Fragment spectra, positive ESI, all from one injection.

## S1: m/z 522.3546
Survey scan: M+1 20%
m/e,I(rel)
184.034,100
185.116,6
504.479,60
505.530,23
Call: Best ion formula, uncertain: C26H53NO7P+. This scan alone may not settle the call. Much of the strong signal is not assigned to this ion. Retention time: 89.9 min. CE 35.

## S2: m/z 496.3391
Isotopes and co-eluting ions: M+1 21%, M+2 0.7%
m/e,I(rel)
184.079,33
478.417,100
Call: Best ion formula, uncertain: C24H51NO7P+. Much of the strong signal is not assigned to this ion. Retention time: 90.0 min. CE 35.

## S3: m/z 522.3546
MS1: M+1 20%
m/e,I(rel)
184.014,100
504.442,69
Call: Best ion formula, uncertain: C26H53NO7P+. This scan alone may not settle the call. Estimated probability 0.77. Retention time: 89.9 min. CE 35.

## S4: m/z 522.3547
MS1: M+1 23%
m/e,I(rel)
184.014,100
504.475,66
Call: The ion is C26H53NO7P+. This scan alone may not settle the call. Estimated probability 0.90. Retention time: 89.9 min. CE 35.

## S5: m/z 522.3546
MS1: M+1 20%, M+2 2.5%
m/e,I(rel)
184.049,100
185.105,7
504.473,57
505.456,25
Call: Best ion formula, uncertain: C26H53NO7P+. This scan alone may not settle the call. Estimated probability 0.70. Retention time: 90.0 min. CE 35.

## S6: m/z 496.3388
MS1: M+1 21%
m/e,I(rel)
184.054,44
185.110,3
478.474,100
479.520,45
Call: Best ion formula, uncertain: C24H51NO7P+. This scan alone may not settle the call. Much of the strong signal is not assigned to this ion. Retention time: 89.9 min. CE 35.

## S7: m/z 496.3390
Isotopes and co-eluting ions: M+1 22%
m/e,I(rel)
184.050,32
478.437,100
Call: Best ion formula, uncertain: C24H51NO7P+. Much of the strong signal is not assigned to this ion. Retention time: 90.0 min. CE 35.

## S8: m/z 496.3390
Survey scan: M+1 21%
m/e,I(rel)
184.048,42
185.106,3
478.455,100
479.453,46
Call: Best ion formula, uncertain: C24H51NO7P+. This scan alone may not settle the call. Much of the strong signal is not assigned to this ion. Retention time: 89.9 min. CE 35.

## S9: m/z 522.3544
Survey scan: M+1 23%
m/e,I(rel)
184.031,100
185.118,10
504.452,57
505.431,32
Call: Best ion formula, uncertain: C26H53NO7P+. This scan alone may not settle the call. Estimated probability 0.70. Retention time: 90.1 min. CE 35.
Assigned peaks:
- 185.118 = C10H17O3+

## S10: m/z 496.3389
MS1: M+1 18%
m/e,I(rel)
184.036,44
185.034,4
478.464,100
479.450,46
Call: Best ion formula, uncertain: C24H51NO7P+. This scan alone may not settle the call. Much of the strong signal is not assigned to this ion. Retention time: 89.9 min. CE 35.

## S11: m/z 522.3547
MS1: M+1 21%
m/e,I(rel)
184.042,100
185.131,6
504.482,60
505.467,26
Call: Best ion formula, uncertain: C26H53NO7P+. This scan alone may not settle the call. Retention time: 90.0 min. CE 35.

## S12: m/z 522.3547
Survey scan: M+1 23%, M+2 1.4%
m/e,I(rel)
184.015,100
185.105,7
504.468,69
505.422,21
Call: Best ion formula, uncertain: C26H53NO7P+. Class: Glycerophospholipids. This scan alone may not settle the call. Estimated probability 0.77. Retention time: 89.9 min. CE 35.
Assigned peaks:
- 184.015 = C7H7NO3P+

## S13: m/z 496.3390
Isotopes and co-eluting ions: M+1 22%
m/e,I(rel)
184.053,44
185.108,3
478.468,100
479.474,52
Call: Best ion formula, uncertain: C24H51NO7P+. This scan alone may not settle the call. Much of the strong signal is not assigned to this ion. Retention time: 90.0 min. CE 35.

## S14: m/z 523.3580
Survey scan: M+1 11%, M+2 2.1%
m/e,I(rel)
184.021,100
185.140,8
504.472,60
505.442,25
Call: Best ion formula, uncertain: C26H53NO7P+. What was isolated is the M+1 isotope of that ion. Retention time: 90.1 min. CE 35.

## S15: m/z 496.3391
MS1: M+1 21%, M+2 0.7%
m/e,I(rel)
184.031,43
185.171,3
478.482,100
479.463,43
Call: Best ion formula, uncertain: C24H51NO7P+. This scan alone may not settle the call. Much of the strong signal is not assigned to this ion. Retention time: 90.0 min. CE 35.

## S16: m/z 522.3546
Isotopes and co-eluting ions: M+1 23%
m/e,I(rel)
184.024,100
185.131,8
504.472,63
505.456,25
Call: Best ion formula, uncertain: C26H53NO7P+. Retention time: 90.0 min. CE 35.

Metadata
Listed for the study as a whole: Petroselinum crispum, blank sample
Instrument: LTQ-FT (Thermo Fisher Scientific)
Sample metadata: organism: Petroselinum crispum; cultivar: Paramount; treatment: cultivation shelf grown, 34S labeled; tissue: root
Title: LC-MS analysis of parsley
